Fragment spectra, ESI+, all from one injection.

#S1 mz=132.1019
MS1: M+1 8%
peaks = [(69.070, 0.05, "C5H9+ (loss of CH5NO2)"), (86.096, 1.00, "C5H12N+ (loss of CH2O2)")]
Annotation: [M+H]+ of C6H13NO2; a weak lead is Isoleucine, CCC(C)C(N)C(=O)O or something close to it. Class: Carboxylic acids and derivatives. tR 6.1 min. CE 40.
Chance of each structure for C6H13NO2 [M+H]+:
Isoleucine, CCC(C)C(N)C(=O)O 53%
Leucine, CC(C)CC(N)C(=O)O 9%
Norleucine, CCCCC(N)C(=O)O 3%
other 35%

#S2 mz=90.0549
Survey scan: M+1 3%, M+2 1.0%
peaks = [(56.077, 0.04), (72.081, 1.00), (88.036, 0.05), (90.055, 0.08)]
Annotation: Ion formula probably C3H8NO2+. Some main peaks are unassigned, so the spectrum may be mixed. tR 6.0 min. CE 40.

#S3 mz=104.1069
peaks = [(58.065, 0.85, "C3H8N+ (loss of C2H6O)"), (60.081, 0.18, "C3H10N+ (loss of C2H4O)"), (69.033, 0.07), (86.060, 0.16), (87.044, 0.44), (92.010, 0.05), (104.107, 1.00, "precursor")]
Annotation: Tentatively Choline, C[N+](C)(C)CCO (C5H14NO, [M]+). Class: Organonitrogen compounds. The spectrum may be mixed. tR 6.3 min. CE 40.
Chance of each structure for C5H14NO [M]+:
Choline, C[N+](C)(C)CCO 59%
other 41%

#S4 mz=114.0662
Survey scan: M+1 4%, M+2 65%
peaks = [(55.003, 0.01), (69.070, 0.01), (72.044, 0.01, "C3H6NO+ (loss of CH2N2)"), (79.054, 0.01), (86.071, 0.15, "C3H8N3+ (loss of CO)"), (114.066, 1.00, "precursor")]
Annotation: Likely formula C4H7N3O ([M+H]+, ion C4H8N3O+). tR 6.2 min. CE 40.
Chance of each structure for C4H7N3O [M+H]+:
Creatinine, Cn1cc(O)nc1N 14%
other 86%

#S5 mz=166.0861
peaks = [(74.951, 0.05), (120.081, 1.00, "C8H10N+ (loss of CH2O2)"), (124.087, 0.08)]
Annotation: Likely formula C9H11NO2 ([M+H]+, ion C9H12NO2+). The spectrum may be mixed. tR 5.9 min. CE 40.
Chance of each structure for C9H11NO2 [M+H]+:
Phenylalanine, NC(Cc1ccccc1)C(=O)O 11%
other 89%

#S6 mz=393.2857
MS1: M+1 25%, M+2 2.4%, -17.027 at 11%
peaks = [(57.070, 0.07, "C4H9+"), (209.129, 0.04, "C11H17N2O2+"), (292.202, 0.08, "C16H26N3O2+"), (293.186, 0.14, "C16H25N2O3+"), (302.186, 0.19), (376.259, 1.00, "C21H34N3O3+ (loss of NH3)")]
Annotation: Tentatively CC(C)(C)C(=O)Nc1cc(NC(=O)C(C)(C)C)cc(NC(=O)C(C)(C)C)c1 (C21H33N3O3, [M+NH4]+). Class: Benzene and substituted derivatives. tR 6.4 min. CE 40.
Chance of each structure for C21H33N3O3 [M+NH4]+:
CC(C)(C)C(=O)Nc1cc(NC(=O)C(C)(C)C)cc(NC(=O)C(C)(C)C)c1 65%
N-[3,5-bis(2-methylbutanoylamino)phenyl]-2-methylbutanamide, CCC(C)C(=O)Nc1cc(NC(=O)C(C)CC)cc(NC(=O)C(C)CC)c1 5%
other 30%

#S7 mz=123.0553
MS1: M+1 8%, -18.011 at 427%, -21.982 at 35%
peaks = [(67.913, 0.01), (75.063, 0.01), (78.956, 0.02), (80.049, 0.13, "C5H6N+ (loss of HNCO)"), (96.044, 0.02, "C5H6NO+ (loss of HCN)"), (115.955, 0.01), (123.055, 1.00, "precursor")]
Annotation: Tentatively Nicotinamide, NC(=O)c1cccnc1 (C6H6N2O, [M+H]+). tR 6.2 min. CE 40.
Chance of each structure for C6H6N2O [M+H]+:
Nicotinamide, NC(=O)c1cccnc1 61%
Isonicotinamide, NC(=O)c1ccncc1 30%
other 9%

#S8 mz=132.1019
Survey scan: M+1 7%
peaks = [(69.070, 0.06, "C5H9+ (loss of CH5NO2)"), (86.096, 1.00, "C5H12N+ (loss of CH2O2)")]
Annotation: Likely formula C6H13NO2 ([M+H]+, ion C6H14NO2+). Class: Carboxylic acids and derivatives. tR 6.3 min. CE 40.
Chance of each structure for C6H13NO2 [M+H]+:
Leucine, CC(C)CC(N)C(=O)O 36%
Isoleucine, CCC(C)C(N)C(=O)O 6%
other 58%

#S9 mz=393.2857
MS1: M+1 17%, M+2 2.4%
peaks = [(57.070, 0.06, "C4H9+"), (209.129, 0.05, "C11H17N2O2+"), (292.202, 0.06, "C16H26N3O2+"), (293.186, 0.12, "C16H25N2O3+"), (302.186, 0.18), (376.259, 1.00, "C21H34N3O3+ (loss of NH3)")]
Annotation: Tentatively CC(C)(C)C(=O)Nc1cc(NC(=O)C(C)(C)C)cc(NC(=O)C(C)(C)C)c1 (C21H33N3O3, [M+NH4]+). Class: Benzene and substituted derivatives. tR 6.0 min. CE 40.
Chance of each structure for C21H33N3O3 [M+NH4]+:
CC(C)(C)C(=O)Nc1cc(NC(=O)C(C)(C)C)cc(NC(=O)C(C)(C)C)c1 65%
N-[3,5-bis(2-methylbutanoylamino)phenyl]-2-methylbutanamide, CCC(C)C(=O)Nc1cc(NC(=O)C(C)CC)cc(NC(=O)C(C)CC)c1 5%
other 30%

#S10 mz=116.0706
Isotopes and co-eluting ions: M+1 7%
peaks = [(70.065, 1.00, "C4H8N+ (loss of CH2O2)"), (116.071, 0.30, "precursor")]
Annotation: Tentatively Proline, O=C(O)C1CCCN1 (C5H9NO2, [M+H]+). Class: Carboxylic acids and derivatives. tR 6.0 min. CE 40.
Chance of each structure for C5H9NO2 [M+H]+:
Proline, O=C(O)C1CCCN1 61%
other 39%

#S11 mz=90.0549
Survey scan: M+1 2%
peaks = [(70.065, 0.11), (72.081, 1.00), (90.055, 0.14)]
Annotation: Composition C3H8NO2+; not identified further. Some main peaks are unassigned, so the spectrum may be mixed. tR 6.2 min. CE 40.

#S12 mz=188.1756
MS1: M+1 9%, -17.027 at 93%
peaks = [(72.081, 1.00, "C4H10N+"), (100.076, 0.83, "C5H10NO+ (loss of C4H12N2)"), (117.102, 0.03), (146.060, 0.06), (171.149, 0.11, "C9H19N2O+ (loss of NH3)")]
Annotation: Likely N8-Acetylspermidine, CC(=O)NCCCCNCCCN or a close isomer (C9H21N3O, [M+H]+). Class: Carboximidic acids and derivatives. tR 6.2 min. CE 40.
Chance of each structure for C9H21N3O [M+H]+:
N1-Acetylspermidine, CC(=O)NCCCNCCCCN 30%
N8-Acetylspermidine, CC(=O)NCCCCNCCCN 6%
other 64%

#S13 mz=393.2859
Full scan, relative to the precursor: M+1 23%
peaks = [(57.070, 0.06, "C4H9+"), (209.128, 0.07, "C11H17N2O2+"), (292.201, 0.07, "C16H26N3O2+"), (293.186, 0.12, "C16H25N2O3+"), (302.186, 0.19), (358.248, 0.03), (376.259, 1.00, "C21H34N3O3+ (loss of NH3)")]
Annotation: Tentatively CC(C)(C)C(=O)Nc1cc(NC(=O)C(C)(C)C)cc(NC(=O)C(C)(C)C)c1 (C21H33N3O3, [M+NH4]+). Class: Benzene and substituted derivatives. tR 6.2 min. CE 40.
Chance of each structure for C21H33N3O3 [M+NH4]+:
CC(C)(C)C(=O)Nc1cc(NC(=O)C(C)(C)C)cc(NC(=O)C(C)(C)C)c1 65%
N-[3,5-bis(2-methylbutanoylamino)phenyl]-2-methylbutanamide, CCC(C)C(=O)Nc1cc(NC(=O)C(C)CC)cc(NC(=O)C(C)CC)c1 5%
other 30%

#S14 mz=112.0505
peaks = [(54.051, 0.06), (95.024, 0.10, "C4H3N2O+ (loss of NH3)"), (112.050, 1.00, "precursor")]
Annotation: Likely formula C4H5N3O ([M+H]+, ion C4H6N3O+). A better scan would help confirm this. The spectrum may be mixed. tR 6.3 min. CE 40.
Chance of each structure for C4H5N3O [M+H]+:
Cytosine, N=c1ccnc(O)[nH]1 24%
other 76%

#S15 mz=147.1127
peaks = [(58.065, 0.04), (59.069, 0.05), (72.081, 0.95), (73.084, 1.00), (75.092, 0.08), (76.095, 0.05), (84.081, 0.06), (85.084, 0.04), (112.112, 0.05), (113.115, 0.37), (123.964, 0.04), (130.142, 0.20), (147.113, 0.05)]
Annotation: Composition C6H15N2O2+; not identified further. Some main peaks are unassigned, so the spectrum may be mixed. The spectrum may be mixed. tR 6.3 min. CE 40.

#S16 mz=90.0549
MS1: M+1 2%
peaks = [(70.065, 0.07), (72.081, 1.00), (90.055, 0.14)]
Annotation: Composition C3H8NO2+; not identified further. Some main peaks are unassigned, so the spectrum may be mixed. tR 6.4 min. CE 40.

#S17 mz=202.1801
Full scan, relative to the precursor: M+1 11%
peaks = [(57.070, 0.03), (58.065, 0.03), (62.060, 0.53, "C2H8NO+"), (63.063, 0.11), (85.065, 0.05, "C5H9O+"), (86.068, 0.04), (102.091, 1.00, "C5H12NO+"), (103.095, 0.89), (112.112, 0.19, "C7H14N+ (loss of C4H10O2)"), (124.120, 0.12), (129.139, 0.09), (147.121, 0.03), (185.174, 0.03), (188.094, 0.03)]
Annotation: Tentatively 4-Hydroxy-1-(2-hydroxyethyl)-2,2,6,6-tetramethylpiperidine, CC1(C)CC(O)CC(C)(C)N1CCO (C11H23NO2, [M+H]+). tR 5.9 min. CE 40.
Chance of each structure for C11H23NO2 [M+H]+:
4-Hydroxy-1-(2-hydroxyethyl)-2,2,6,6-tetramethylpiperidine, CC1(C)CC(O)CC(C)(C)N1CCO 52%
1-(1-hydroxyethyl)-2,2,6,6-tetramethylpiperidin-4-ol, CC(O)N1C(C)(C)CC(O)CC1(C)C 8%
1-(methoxymethyl)-2,2,6,6-tetramethylpiperidin-4-ol, COCN1C(C)(C)CC(O)CC1(C)C 6%
1-(2-hydroxyethyl)-2,2,5,6-tetramethylpiperidin-4-ol, CC1C(O)CC(C)(C)N(CCO)C1C 4%
1-hydroxy-2,2,6-trimethyl-6-propylpiperidin-4-ol, CCCC1(C)CC(O)CC(C)(C)N1O 3%
other 27%

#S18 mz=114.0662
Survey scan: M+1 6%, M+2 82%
peaks = [(72.044, 0.01, "C3H6NO+ (loss of CH2N2)"), (85.043, 0.01), (86.071, 0.15, "C3H8N3+ (loss of CO)"), (114.066, 1.00, "precursor")]
Annotation: Likely formula C4H7N3O ([M+H]+, ion C4H8N3O+). tR 6.4 min. CE 40.
Chance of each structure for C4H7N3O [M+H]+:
Creatinine, CN1CC(=O)NC1=N 14%
other 86%

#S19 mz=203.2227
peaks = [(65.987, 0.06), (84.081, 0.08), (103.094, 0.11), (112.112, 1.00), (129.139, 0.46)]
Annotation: Likely formula C10H26N4 ([M+H]+, ion C10H27N4+). Some main peaks are unassigned, so the spectrum may be mixed. The spectrum may be mixed. tR 6.2 min. CE 40.

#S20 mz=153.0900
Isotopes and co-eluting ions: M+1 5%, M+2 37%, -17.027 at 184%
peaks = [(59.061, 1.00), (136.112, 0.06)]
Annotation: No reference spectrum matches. Formula candidates: C4H14ClN4+ (score 0.14, explains 51%). Low-mass fragments fit 59.061 C2H7N2+. tR 6.0 min. CE 40.

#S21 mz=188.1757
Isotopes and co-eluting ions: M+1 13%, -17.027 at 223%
peaks = [(72.044, 0.03), (72.081, 1.00, "C4H10N+"), (100.076, 0.89, "C5H10NO+ (loss of C4H12N2)"), (117.102, 0.05, "C5H13N2O+ (loss of C4H9N)"), (171.149, 0.12, "C9H19N2O+ (loss of NH3)")]
Annotation: Likely N8-Acetylspermidine, CC(=O)NCCCCNCCCN or a close isomer (C9H21N3O, [M+H]+). tR 6.0 min. CE 40.
Chance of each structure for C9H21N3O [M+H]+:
N1-Acetylspermidine, CC(=O)NCCCNCCCCN 30%
N8-Acetylspermidine, CC(=O)NCCCCNCCCN 6%
other 64%

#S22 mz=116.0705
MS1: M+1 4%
peaks = [(70.065, 1.00, "C4H8N+ (loss of CH2O2)"), (116.071, 0.31, "precursor")]
Annotation: Tentatively Proline, O=C(O)C1CCCN1 (C5H9NO2, [M+H]+). Class: Carboxylic acids and derivatives. tR 6.2 min. CE 40.
Chance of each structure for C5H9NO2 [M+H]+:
Proline, O=C(O)C1CCCN1 61%
other 39%

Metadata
Sample origin: Homo sapiens
Mass spectrometer: Thermo Q Exactive Plus Orbitrap
Material: peripheral blood myeloid cells
Clinical group: glioblastoma
Sample: chromatography: HILIC; Water''s Xbridge amide (100 x 3mm, 3.5 um); treatment: PBMC
Dataset: Title: Myeloid cell-derived creatine in the hypoxic niche promotes glioblastoma growth
